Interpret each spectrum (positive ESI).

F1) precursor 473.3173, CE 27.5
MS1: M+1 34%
305.1292	18	C17H22O3P+
361.1917	100	C21H30O3P+
417.2538	23	C25H38O3P+
Call: Ion formula probably C29H46O3P+. Retention time: 11.4 min.
Possible structures for C29H45O3P [M+H]+ (probability): CC(C)(C)c1ccc(OP(C)(=O)Oc2ccc(C(C)(C)C)cc2C(C)(C)C)c(C(C)(C)C)c1, p=30%; bis(2,4-ditert-butylphenyl) methyl phosphite, COP(Oc1ccc(C(C)(C)C)cc1C(C)(C)C)Oc1ccc(C(C)(C)C)cc1C(C)(C)C, p=11%; Cc1cc(C(C)(C)C)c(OP(O)Oc2ccc(C(C)(C)C)cc2C(C)(C)C)c(C(C)(C)C)c1, p=4%; Cc1cc(C(C)(C)C)cc(C(C)(C)C)c1OP(O)Oc1ccc(C(C)(C)C)cc1C(C)(C)C, p=3%; not listed, p=52%

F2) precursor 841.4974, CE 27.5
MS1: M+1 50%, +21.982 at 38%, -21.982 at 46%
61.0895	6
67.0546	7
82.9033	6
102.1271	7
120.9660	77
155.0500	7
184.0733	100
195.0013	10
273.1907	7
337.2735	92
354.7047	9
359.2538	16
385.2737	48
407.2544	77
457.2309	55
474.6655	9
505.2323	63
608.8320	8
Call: Small ions: 102.1271 C6H16N+, 67.0546 C5H7+. No formula scored well. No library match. Retention time: 11.4 min.

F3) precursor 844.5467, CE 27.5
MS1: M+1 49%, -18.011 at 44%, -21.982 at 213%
86.0964	6	C5H12N+
184.0730	100
661.4758	6
Call: Ion formula probably C46H80NNaO9P+. Retention time: 11.5 min.

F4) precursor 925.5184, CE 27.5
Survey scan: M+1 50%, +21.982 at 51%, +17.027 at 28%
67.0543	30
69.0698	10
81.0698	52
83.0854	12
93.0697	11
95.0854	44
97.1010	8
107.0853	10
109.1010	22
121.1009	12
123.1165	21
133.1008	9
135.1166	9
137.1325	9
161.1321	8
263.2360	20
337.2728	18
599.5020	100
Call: Small ions: 161.1321 C12H17+, 137.1325 C10H17+, 135.1166 C10H15+, 133.1008 C10H13+, 123.1165 C9H15+, 121.1009 C9H13+, 109.1010 C8H13+, 107.0853 C8H11+, 97.1010 C7H13+, 95.0854 C7H11+, 93.0697 C7H9+, 83.0854 C6H11+, 81.0698 C6H9+, 69.0698 C5H9+, 67.0543 C5H7+. No formula scored well. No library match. Retention time: 11.6 min.

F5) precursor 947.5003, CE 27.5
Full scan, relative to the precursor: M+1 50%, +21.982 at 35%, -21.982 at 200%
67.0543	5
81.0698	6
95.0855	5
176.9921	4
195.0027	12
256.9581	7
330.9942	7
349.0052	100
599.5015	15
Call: Small ions: 95.0855 C7H11+, 81.0698 C6H9+. No formula scored well. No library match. Retention time: 11.6 min.

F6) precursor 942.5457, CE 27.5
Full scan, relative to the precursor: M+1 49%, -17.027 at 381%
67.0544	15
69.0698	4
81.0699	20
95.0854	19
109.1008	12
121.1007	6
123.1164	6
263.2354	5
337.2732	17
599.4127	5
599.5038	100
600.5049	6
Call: Small ions: 123.1164 C9H15+, 121.1007 C9H13+, 109.1008 C8H13+, 95.0854 C7H11+, 81.0699 C6H9+, 67.0544 C5H7+. No formula scored well. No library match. Retention time: 11.6 min.

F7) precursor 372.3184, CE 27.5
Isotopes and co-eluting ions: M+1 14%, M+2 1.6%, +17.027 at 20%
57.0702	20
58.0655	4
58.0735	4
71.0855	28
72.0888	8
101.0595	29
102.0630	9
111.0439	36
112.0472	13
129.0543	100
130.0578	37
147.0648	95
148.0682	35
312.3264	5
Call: Likely Di(2-ethylhexyl) adipate, CCCCC(CC)COC(=O)CCCCC(=O)OCC(CC)CCCC (C22H42O4, [M+H]+). Class: Fatty Acyls. What was isolated is the M+1 isotope of that ion. Retention time: 11.9 min.

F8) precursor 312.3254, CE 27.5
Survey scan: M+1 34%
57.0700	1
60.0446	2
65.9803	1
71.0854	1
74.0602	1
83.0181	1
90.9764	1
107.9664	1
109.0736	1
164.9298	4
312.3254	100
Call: Ion formula probably C20H42NO+. A better scan would help confirm this. Retention time: 11.9 min.

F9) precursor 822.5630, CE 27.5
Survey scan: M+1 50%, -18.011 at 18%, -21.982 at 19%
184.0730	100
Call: Probably PC 38:6;O, C46H80NO9P, as [M+H]+. Retention time: 11.9 min.

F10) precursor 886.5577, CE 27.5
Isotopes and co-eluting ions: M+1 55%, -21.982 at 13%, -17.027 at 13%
67.0543	12	C5H7+
79.0540	9	C6H7+
81.0697	25	C6H9+
91.0541	6	C7H7+
93.0698	21	C7H9+
95.0854	8	C7H11+
105.0697	9	C8H9+
119.0851	12	C9H11+
121.1008	6	C9H13+
131.0849	9	C10H11+
145.1011	8	C11H13+
183.1180	6
184.0734	11
385.2736	76	C25H37O3+
387.2891	100	C25H39O3+
556.4971	7
566.8106	6
738.5739	7
Call: Likely formula C50H80NO10P ([M+H]+, ion C50H81NO10P+). Retention time: 11.9 min.

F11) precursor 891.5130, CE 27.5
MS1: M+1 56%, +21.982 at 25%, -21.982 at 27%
63.8891	11
120.9658	97
131.0846	13	C10H11+
195.0033	21	C3H9NaO6P+
226.1189	13	C12H18O4+•
291.0641	13	C18H11O4+
385.2724	74	C25H37O3+
387.2877	48
407.2537	80
409.2725	100	C27H37O3+
505.2292	73
507.2473	87	C25H41NaO7P+
612.7665	13
644.3654	14
716.4727	13
725.7504	14
809.6439	13
Call: Likely formula C50H77O10P ([M+Na]+, ion C50H77NaO10P+). Retention time: 12.0 min.

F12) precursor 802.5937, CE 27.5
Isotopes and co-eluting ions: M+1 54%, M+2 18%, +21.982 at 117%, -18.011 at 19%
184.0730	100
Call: Probably PC 36:2;O, C44H84NO9P, as [M+H]+. Retention time: 12.0 min.

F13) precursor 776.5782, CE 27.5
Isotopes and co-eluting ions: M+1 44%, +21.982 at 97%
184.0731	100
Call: Probably PC 34:1;O, C42H82NO9P, as [M+H]+. Retention time: 12.0 min.

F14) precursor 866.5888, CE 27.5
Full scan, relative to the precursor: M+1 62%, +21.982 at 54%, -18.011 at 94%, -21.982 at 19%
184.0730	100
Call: Ion formula probably C48H85NO10P+. Class: Glycerophospholipids. Retention time: 12.0 min.

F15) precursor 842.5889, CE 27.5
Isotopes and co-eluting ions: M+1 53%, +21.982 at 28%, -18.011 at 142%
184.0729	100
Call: Likely formula C46H84NO10P ([M+H]+, ion C46H85NO10P+). Retention time: 12.0 min.

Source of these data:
Instrument: Thermo Q Exactive Orbitrap
Method: positive mode
Run type: pooled QC
Run details: chromatography: Reversed phase; Imtakt Cadenza CD-C18 (150 x 2.1mm, 3um); sample source: Heart; material: Heart; genotype: WT
Project: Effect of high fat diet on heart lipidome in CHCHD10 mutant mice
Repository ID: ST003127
